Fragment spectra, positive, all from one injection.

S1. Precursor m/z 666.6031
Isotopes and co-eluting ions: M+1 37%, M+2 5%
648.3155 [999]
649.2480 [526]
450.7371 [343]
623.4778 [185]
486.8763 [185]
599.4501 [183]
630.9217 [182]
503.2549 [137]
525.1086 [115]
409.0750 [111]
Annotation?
Ion formula probably C41H80NO5+. This scan alone may not settle the call. Much of the strong signal is not assigned to this ion. RT 97.7 min. CE 35.

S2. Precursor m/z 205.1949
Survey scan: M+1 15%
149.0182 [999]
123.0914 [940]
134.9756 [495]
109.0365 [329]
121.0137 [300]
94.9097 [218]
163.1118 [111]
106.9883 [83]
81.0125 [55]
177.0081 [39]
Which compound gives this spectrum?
No formula scored well. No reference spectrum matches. RT 98.1 min. CE 35.

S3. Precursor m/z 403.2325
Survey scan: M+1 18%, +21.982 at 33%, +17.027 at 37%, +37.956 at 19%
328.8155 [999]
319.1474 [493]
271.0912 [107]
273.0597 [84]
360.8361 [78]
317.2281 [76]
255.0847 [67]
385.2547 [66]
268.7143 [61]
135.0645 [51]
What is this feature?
Ion formula probably C20H35O8+. Much of the strong signal is not assigned to this ion. RT 98.1 min. CE 35.

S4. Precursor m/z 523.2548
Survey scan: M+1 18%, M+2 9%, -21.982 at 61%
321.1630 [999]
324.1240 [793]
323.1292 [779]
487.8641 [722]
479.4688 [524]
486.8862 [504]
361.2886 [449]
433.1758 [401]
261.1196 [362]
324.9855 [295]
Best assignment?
No formula scored well. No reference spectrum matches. RT 99.6 min. CE 35.

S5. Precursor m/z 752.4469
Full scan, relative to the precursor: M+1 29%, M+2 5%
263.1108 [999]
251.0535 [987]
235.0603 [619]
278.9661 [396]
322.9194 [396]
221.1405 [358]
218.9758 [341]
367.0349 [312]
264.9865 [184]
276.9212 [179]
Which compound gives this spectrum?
Tentative formulas, best first: C33H72NO13P2+ 0.15. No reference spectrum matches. RT 101.5 min. CE 35.

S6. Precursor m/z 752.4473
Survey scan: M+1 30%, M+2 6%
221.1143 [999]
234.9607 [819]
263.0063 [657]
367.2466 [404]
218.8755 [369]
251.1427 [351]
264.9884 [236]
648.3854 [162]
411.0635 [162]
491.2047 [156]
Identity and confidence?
Tentative formulas, best first: C38H68NNaO10P+ 0.55. Top candidate: [M+Na]+ of C38H68NO10P. If C38H68NNaO10P+: fragment formulas: 491.2047 C22H36O10P+, 264.9884 C9H7NaO6P+, 251.1427 C18H19O+, 234.9607 C4H5NaO8P+, 221.1143 C11H18NaO3+. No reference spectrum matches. RT 101.9 min. CE 35.

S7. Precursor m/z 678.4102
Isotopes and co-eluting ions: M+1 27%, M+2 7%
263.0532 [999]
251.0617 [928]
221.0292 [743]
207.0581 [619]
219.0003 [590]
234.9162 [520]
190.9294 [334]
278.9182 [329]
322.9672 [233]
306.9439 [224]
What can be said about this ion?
Tentative formulas, best first: C30H66NO11P2+ 0.32. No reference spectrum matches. RT 102.2 min. CE 35.

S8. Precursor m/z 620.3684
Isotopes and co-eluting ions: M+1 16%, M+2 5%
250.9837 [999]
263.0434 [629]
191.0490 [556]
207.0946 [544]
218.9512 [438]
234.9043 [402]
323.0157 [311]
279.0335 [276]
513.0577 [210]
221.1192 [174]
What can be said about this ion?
Tentative formulas, best first: C27H60NO10P2+ 0.21. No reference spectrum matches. RT 102.2 min. CE 35.

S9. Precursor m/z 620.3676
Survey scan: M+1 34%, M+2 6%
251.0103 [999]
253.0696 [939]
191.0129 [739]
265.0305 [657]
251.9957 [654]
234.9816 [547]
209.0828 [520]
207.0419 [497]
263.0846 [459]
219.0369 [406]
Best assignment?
Tentative formulas, best first: C29H55N3O9P+ 0.11. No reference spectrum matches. RT 102.2 min. CE 35.

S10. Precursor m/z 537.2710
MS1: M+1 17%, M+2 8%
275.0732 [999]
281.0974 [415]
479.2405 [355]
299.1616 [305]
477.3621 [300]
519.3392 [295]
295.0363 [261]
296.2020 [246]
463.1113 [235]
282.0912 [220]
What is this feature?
No formula scored well. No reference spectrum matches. RT 102.7 min. CE 35.

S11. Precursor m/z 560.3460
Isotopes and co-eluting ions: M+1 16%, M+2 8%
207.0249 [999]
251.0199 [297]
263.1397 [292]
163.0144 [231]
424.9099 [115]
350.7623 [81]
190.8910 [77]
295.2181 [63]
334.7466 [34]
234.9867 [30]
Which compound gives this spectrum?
Tentative formulas, best first: C27H51N3O7P+ 0.24. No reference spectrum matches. RT 102.9 min. CE 35.

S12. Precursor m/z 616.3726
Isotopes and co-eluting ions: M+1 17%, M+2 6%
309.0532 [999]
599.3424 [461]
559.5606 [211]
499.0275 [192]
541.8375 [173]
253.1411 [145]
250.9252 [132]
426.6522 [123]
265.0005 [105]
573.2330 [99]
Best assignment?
No formula scored well. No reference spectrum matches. RT 102.9 min. CE 35.

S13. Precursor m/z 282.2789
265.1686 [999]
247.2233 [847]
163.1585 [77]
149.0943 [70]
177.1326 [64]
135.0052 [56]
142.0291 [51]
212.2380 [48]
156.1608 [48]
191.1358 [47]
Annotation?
Ion formula probably C18H36NO+. Much of the strong signal is not assigned to this ion. RT 104.8 min. CE 35.

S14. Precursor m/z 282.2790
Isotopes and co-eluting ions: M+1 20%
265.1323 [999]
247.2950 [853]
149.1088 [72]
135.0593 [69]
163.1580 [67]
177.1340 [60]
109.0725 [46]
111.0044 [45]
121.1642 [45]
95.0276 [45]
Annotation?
Ion formula probably C18H36NO+. Much of the strong signal is not assigned to this ion. RT 104.8 min. CE 35.

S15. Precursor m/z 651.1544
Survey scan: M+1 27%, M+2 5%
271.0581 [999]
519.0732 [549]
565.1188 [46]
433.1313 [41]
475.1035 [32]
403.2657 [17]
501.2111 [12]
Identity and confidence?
Tentative formulas, best first: C27H32NaO17+ 0.15. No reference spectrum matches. RT 105.2 min. CE 35.

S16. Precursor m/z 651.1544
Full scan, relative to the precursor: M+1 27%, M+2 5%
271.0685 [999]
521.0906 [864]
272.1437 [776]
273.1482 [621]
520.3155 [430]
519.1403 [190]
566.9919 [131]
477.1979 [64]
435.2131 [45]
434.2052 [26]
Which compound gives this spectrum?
Tentative formulas, best first: C23H32N4O16P+ 0.09. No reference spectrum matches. RT 105.2 min. CE 35.

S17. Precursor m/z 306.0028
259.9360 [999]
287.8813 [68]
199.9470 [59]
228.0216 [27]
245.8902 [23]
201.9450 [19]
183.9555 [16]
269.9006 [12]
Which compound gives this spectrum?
Likely inorganic or metal-containing ion. Confidence 0.65. RT 105.3 min. CE 35.

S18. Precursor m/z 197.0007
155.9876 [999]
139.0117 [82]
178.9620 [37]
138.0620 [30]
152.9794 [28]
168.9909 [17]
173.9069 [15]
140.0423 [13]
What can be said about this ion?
Likely inorganic or metal-containing ion. Confidence 0.65. RT 105.3 min. CE 35.

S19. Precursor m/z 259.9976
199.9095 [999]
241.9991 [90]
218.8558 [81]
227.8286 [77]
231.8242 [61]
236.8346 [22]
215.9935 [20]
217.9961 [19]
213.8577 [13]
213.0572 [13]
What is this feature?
Likely inorganic or metal-containing ion. Confidence 0.65. RT 105.5 min. CE 35.

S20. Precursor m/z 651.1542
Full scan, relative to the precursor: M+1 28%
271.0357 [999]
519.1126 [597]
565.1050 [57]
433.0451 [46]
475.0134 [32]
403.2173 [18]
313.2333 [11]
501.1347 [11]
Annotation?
Losses from the precursor: C5H8O4 to 519.1126. Tentative formulas, best first: C22H36O20P+ 0.38; C23H32N4O16P+ 0.24. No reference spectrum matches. RT 105.6 min. CE 35.

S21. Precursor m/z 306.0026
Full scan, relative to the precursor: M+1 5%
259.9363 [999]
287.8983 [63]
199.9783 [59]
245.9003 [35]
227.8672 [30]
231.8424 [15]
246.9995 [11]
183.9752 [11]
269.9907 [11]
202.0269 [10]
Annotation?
Likely inorganic or metal-containing ion. Confidence 0.65. RT 105.7 min. CE 35.

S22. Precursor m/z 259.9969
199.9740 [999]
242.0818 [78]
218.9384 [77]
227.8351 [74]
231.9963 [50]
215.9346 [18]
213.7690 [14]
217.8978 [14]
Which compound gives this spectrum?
Likely inorganic or metal-containing ion. Confidence 0.65. RT 105.7 min. CE 35.

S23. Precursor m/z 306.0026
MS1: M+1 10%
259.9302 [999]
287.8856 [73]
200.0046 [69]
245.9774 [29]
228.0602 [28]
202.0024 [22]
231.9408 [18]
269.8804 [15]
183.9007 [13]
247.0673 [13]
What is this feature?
Likely inorganic or metal-containing ion. Confidence 0.65. RT 105.7 min. CE 35.

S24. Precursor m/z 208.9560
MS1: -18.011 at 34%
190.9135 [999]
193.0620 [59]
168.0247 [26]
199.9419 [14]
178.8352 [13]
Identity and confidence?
Likely inorganic or metal-containing ion. Confidence 0.65. RT 105.8 min. CE 35.

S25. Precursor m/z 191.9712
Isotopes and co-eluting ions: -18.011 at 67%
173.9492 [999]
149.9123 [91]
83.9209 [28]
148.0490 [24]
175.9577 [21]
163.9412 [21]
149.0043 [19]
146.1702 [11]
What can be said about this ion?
Likely inorganic or metal-containing ion. Confidence 0.65. RT 105.9 min. CE 35.

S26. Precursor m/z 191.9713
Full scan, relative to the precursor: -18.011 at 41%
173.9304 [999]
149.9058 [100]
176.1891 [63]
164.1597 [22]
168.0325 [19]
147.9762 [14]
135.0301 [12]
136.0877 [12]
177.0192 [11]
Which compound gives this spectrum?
Likely inorganic or metal-containing ion. Confidence 0.65. RT 105.9 min. CE 35.

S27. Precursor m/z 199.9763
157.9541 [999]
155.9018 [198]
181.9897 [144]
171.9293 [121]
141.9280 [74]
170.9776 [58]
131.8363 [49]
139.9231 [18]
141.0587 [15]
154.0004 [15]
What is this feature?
Likely inorganic or metal-containing ion. Confidence 0.65. The spectrum may be mixed. RT 105.9 min. CE 35.

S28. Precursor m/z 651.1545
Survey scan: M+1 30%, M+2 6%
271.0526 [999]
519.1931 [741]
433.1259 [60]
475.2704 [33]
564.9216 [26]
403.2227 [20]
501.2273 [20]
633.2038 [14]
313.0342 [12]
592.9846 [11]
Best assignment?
Tentative formulas, best first: C22H36O20P+ 0.21; C21H37N2O17P2+ 0.11. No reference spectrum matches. RT 106.0 min. CE 35.

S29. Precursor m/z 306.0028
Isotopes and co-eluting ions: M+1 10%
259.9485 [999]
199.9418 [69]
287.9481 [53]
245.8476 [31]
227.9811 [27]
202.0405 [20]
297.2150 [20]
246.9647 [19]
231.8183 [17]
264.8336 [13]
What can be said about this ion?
Likely inorganic or metal-containing ion. Confidence 0.65. RT 106.1 min. CE 35.

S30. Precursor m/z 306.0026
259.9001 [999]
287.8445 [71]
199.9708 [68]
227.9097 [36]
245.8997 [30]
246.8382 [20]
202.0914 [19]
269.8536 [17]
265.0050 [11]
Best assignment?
Likely inorganic or metal-containing ion. Confidence 0.65. RT 106.2 min. CE 35.

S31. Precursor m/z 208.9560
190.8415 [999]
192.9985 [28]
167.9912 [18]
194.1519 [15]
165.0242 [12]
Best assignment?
Likely inorganic or metal-containing ion. Confidence 0.65. RT 106.2 min. CE 35.

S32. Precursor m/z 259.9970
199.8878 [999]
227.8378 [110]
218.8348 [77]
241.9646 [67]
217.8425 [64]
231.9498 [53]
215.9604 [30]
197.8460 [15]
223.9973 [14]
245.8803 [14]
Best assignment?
Likely inorganic or metal-containing ion. Confidence 0.65. RT 106.2 min. CE 35.

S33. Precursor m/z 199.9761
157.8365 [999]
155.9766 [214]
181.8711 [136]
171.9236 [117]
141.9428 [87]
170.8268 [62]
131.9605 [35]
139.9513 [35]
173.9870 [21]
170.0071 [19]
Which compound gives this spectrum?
Likely inorganic or metal-containing ion. Confidence 0.65. The spectrum may be mixed. RT 106.2 min. CE 35.

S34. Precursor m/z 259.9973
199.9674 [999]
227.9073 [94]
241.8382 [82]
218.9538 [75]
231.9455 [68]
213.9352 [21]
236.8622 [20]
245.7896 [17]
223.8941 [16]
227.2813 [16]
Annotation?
Likely inorganic or metal-containing ion. Confidence 0.65. RT 106.2 min. CE 35.

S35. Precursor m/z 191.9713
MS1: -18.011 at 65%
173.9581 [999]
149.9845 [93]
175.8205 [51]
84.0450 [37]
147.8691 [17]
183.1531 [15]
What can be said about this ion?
Likely inorganic or metal-containing ion. Confidence 0.65. RT 106.3 min. CE 35.

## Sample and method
Listed for the study as a whole: Petroselinum crispum, blank sample
Mass spectrometer: LTQ-FT (Thermo Fisher Scientific)
Run details: treatment: greenhouse grown; cultivar: Paramount; tissue: shoot; organism: Petroselinum crispum
Study: LC-MS analysis of parsley
